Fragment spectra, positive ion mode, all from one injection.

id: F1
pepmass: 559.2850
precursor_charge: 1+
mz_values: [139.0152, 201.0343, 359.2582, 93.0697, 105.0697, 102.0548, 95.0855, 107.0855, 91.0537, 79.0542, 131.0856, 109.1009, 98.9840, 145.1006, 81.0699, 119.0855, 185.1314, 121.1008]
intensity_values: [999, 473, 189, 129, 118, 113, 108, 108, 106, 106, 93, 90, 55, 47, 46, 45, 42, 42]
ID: Low-mass fragments fit 131.0856 C10H11+, 109.1009 C8H13+, 107.0855 C8H11+, 105.0697 C8H9+, 102.0548 C4H8NO2+, 95.0855 C7H11+, 93.0697 C7H9+, 91.0537 C7H7+, 79.0542 C6H7+. No formula scored well. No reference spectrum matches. Elutes at 9.7 min.

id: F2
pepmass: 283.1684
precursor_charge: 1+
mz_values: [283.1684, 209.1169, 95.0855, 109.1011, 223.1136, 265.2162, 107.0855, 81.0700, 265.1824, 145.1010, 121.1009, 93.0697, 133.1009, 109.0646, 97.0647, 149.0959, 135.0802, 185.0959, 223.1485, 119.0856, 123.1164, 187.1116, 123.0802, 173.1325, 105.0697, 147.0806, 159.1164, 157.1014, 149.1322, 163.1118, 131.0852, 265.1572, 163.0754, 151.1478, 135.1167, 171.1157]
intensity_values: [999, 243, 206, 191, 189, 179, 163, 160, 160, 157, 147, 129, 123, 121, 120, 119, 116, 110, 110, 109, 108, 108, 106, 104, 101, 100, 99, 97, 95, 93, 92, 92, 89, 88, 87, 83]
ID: Low-mass fragments fit 173.1325 C13H17+, 163.1118 C11H15O+, 159.1164 C12H15+, 157.1014 C12H13+, 151.1478 C11H19+, 149.1322 C11H17+, 149.0959 C10H13O+, 135.1167 C10H15+, 135.0802 C9H11O+, 131.0852 C10H11+, 123.1164 C9H15+, 123.0802 C8H11O+, 121.1009 C9H13+, 119.0856 C9H11+, 109.1011 C8H13+, 109.0646 C7H9O+, 107.0855 C8H11+, 105.0697 C8H9+, 97.0647 C6H9O+, 95.0855 C7H11+, 93.0697 C7H9+, 81.0700 C6H9+. No formula scored well. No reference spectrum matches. Elutes at 9.7 min.

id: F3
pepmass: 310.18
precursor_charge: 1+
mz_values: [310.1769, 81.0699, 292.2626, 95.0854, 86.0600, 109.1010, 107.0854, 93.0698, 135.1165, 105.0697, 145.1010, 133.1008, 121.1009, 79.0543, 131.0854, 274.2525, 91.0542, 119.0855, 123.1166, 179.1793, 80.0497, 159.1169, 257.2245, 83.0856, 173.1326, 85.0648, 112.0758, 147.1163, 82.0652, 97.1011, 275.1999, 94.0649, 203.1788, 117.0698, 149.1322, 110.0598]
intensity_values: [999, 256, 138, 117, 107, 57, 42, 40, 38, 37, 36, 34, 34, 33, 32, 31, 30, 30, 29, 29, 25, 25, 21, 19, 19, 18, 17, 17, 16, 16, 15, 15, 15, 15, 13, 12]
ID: Low-mass fragments fit 173.1326 C13H17+, 159.1169 C12H15+, 149.1322 C11H17+, 147.1163 C11H15+, 135.1165 C10H15+, 131.0854 C10H11+, 123.1166 C9H15+, 121.1009 C9H13+, 119.0855 C9H11+, 117.0698 C9H9+, 112.0758 C6H10NO+, 109.1010 C8H13+, 107.0854 C8H11+, 105.0697 C8H9+, 97.1011 C7H13+, 95.0854 C7H11+, 94.0649 C6H8N+, 93.0698 C7H9+, 91.0542 C7H7+, 86.0600 C4H8NO+, 85.0648 C5H9O+, 83.0856 C6H11+, 82.0652 C5H8N+, 81.0699 C6H9+, 80.0497 C5H6N+, 79.0543 C6H7+. No formula scored well. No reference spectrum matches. Elutes at 9.7 min.

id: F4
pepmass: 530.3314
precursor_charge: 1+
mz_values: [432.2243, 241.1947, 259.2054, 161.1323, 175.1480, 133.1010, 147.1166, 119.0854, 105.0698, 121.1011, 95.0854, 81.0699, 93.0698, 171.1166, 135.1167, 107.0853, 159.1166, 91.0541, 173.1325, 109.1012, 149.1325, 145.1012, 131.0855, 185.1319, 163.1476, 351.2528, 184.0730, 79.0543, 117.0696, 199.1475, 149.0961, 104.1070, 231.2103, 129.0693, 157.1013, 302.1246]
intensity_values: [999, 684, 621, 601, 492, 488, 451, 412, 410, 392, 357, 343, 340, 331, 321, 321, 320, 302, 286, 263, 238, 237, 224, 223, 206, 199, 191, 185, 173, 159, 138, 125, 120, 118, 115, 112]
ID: Low-mass fragments fit 173.1325 C13H17+, 171.1166 C13H15+, 163.1476 C12H19+, 161.1323 C12H17+, 159.1166 C12H15+, 157.1013 C12H13+, 149.1325 C11H17+, 149.0961 C10H13O+, 147.1166 C11H15+, 135.1167 C10H15+, 131.0855 C10H11+, 129.0693 C10H9+, 121.1011 C9H13+, 119.0854 C9H11+, 117.0696 C9H9+, 109.1012 C8H13+, 107.0853 C8H11+, 105.0698 C8H9+, 104.1070 C5H14NO+, 95.0854 C7H11+, 93.0698 C7H9+, 91.0541 C7H7+, 81.0699 C6H9+, 79.0543 C6H7+. Possible markers: 91.0541 (benzyl or tropylium). No formula scored well. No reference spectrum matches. Elutes at 9.8 min.

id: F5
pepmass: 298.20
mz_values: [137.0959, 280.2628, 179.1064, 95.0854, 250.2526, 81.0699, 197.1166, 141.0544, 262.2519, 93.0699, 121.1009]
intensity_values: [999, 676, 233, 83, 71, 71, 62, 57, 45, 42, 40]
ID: Low-mass fragments fit 141.0544 C7H9O3+, 137.0959 C9H13O+, 95.0854 C7H11+, 81.0699 C6H9+. No formula scored well. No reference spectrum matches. Elutes at 9.8 min.

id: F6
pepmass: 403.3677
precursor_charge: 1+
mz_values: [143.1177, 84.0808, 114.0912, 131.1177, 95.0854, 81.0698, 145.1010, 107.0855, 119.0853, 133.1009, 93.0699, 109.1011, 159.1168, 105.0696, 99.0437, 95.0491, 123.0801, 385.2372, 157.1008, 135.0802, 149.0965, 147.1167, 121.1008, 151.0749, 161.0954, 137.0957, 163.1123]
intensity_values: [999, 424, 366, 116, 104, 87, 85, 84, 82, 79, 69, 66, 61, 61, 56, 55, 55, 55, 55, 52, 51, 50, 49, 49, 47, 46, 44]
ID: Low-mass fragments fit 159.1168 C12H15+, 157.1008 C12H13+, 149.0965 C10H13O+, 143.1177 C7H15N2O+, 135.0802 C9H11O+, 131.1177 C6H15N2O+, 123.0801 C8H11O+, 119.0853 C9H11+, 114.0912 C6H12NO+, 109.1011 C8H13+, 107.0855 C8H11+, 105.0696 C8H9+, 99.0437 C5H7O2+, 95.0854 C7H11+, 95.0491 C6H7O+, 93.0699 C7H9+, 84.0808 C5H10N+, 81.0698 C6H9+. Possible markers: 84.0808 (lysine or pipecolate immonium). No formula scored well. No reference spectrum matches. Elutes at 9.8 min.

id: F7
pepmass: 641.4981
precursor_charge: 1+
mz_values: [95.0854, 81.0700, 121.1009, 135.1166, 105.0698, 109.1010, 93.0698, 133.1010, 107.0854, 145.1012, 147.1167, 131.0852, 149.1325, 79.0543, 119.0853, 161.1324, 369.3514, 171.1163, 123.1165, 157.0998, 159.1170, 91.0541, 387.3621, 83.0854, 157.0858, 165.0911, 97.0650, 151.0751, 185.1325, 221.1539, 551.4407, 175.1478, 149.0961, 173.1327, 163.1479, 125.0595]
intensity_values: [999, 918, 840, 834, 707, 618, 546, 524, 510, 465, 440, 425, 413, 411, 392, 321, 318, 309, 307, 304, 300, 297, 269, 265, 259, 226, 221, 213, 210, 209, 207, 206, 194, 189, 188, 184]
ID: Low-mass fragments fit 173.1327 C13H17+, 171.1163 C13H15+, 165.0911 C10H13O2+, 163.1479 C12H19+, 161.1324 C12H17+, 159.1170 C12H15+, 157.0858 C8H13O3+, 149.1325 C11H17+, 149.0961 C10H13O+, 147.1167 C11H15+, 135.1166 C10H15+, 131.0852 C10H11+, 125.0595 C7H9O2+, 123.1165 C9H15+, 121.1009 C9H13+, 119.0853 C9H11+, 109.1010 C8H13+, 107.0854 C8H11+, 105.0698 C8H9+, 97.0650 C6H9O+, 95.0854 C7H11+, 93.0698 C7H9+, 91.0541 C7H7+, 83.0854 C6H11+, 81.0700 C6H9+, 79.0543 C6H7+. Possible markers: 91.0541 (benzyl or tropylium). No formula scored well. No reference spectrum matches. Elutes at 9.8 min.

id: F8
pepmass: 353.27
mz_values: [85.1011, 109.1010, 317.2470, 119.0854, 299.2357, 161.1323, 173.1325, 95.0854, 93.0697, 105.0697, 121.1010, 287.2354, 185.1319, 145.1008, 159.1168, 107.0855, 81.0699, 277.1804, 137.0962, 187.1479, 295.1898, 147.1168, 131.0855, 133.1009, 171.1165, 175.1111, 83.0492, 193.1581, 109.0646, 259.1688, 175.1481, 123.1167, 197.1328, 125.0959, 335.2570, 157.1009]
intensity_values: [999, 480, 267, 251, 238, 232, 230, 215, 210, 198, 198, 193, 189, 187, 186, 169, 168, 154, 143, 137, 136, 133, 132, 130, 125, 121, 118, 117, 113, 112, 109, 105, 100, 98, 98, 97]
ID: Low-mass fragments fit 161.1323 C12H17+, 147.1168 C11H15+, 137.0962 C9H13O+, 131.0855 C10H11+, 125.0959 C8H13O+, 123.1167 C9H15+, 121.1010 C9H13+, 119.0854 C9H11+, 109.1010 C8H13+, 109.0646 C7H9O+, 107.0855 C8H11+, 105.0697 C8H9+, 95.0854 C7H11+, 93.0697 C7H9+, 85.1011 C6H13+, 83.0492 C5H7O+, 81.0699 C6H9+. No formula scored well. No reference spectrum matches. Elutes at 9.8 min.
